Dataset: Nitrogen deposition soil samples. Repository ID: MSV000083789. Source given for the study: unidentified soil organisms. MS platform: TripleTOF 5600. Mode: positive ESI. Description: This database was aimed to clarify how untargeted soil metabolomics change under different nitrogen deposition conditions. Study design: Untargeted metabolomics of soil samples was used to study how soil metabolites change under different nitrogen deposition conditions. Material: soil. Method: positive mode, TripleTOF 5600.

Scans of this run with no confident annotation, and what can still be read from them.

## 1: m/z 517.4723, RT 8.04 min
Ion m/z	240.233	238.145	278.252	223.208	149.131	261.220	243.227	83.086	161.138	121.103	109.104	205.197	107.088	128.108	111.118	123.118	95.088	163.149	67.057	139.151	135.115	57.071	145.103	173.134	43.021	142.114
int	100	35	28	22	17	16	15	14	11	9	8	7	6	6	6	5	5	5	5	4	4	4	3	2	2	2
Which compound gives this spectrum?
Small ions: 123.118 C9H15+, 121.103 C9H13+, 111.118 C8H15+, 83.086 C6H11+. Tentative formulas, best first: C33H61N2O2+ (score 0.49, explains 55%).

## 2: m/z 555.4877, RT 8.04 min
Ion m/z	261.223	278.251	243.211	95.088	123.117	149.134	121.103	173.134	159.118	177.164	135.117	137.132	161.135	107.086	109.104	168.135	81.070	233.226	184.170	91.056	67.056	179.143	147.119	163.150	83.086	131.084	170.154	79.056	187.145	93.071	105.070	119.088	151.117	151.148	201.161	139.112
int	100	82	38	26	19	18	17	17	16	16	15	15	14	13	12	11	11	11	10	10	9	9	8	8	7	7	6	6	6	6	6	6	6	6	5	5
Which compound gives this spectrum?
Tentative composition C36H63N2O2+. (p = 0.79).
Fragment ions: 278.251 C18H32NO+; 261.223 C18H29O+; 243.211 C18H27+; 233.226 C17H29+; 201.161 C10H21N2O2+; 187.145 C9H19N2O2+; 184.170 C11H22NO+; 179.143 C12H19O+; 177.164 C13H21+; 170.154 C10H20NO+; 163.150 C12H19+; 159.118 C12H15+; 151.148 C11H19+; 149.134 C11H17+; 139.112 C9H15O+; 137.132 C10H17+; 135.117 C10H15+; 123.117 C9H15+; 107.086 C8H11+; 105.070 C8H9+; 93.071 C7H9+; 83.086 C6H11+; 81.070 C6H9+

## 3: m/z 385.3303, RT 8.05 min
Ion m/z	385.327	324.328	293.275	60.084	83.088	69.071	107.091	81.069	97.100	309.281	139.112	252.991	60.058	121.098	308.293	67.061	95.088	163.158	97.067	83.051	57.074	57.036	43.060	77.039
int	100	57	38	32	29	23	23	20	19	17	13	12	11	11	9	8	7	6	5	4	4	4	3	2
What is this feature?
Small ions: 97.100 C7H13+, 69.071 C5H9+.

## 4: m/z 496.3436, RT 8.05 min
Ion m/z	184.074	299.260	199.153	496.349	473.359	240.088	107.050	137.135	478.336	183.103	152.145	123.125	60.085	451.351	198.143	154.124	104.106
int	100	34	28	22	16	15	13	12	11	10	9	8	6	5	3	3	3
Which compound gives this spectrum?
Tentative composition C24H51NO7P+. (p = 0.64).
Fragment ions: 299.260 C18H35O3+; 184.074 C5H15NO4P+; 183.103 C10H15O3+; 107.050 C7H7O+

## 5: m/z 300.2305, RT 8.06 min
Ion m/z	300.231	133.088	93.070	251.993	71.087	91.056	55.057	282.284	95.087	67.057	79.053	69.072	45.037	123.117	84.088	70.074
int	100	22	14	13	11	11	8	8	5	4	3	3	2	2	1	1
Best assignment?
Ion formula C18H31NNaO+; adduct and structure open. This ion alone may not settle the call.

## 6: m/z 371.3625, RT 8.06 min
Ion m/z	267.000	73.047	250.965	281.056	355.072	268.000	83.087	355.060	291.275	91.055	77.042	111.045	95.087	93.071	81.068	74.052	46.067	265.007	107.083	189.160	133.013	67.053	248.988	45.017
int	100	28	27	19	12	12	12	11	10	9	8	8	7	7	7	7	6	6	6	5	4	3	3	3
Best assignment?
Small ions: 111.045 C6H7O2+, 93.071 C7H9+, 91.055 C7H7+, 83.087 C6H11+.

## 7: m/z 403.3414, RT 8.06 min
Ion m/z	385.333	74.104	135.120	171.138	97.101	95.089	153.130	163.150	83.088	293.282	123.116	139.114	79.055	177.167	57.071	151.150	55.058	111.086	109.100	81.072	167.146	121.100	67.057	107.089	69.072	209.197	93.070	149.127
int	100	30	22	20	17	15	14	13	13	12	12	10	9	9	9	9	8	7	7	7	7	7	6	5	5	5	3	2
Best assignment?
Tentative composition C23H47O5+. This scan alone may not settle the call.

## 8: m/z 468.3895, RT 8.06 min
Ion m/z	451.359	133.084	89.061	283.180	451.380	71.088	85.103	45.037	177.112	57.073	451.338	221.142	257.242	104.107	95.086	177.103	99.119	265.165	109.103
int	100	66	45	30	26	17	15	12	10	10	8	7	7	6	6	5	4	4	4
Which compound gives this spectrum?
Ion formula C24H54NO7+; adduct and structure open. This scan alone may not settle the call.
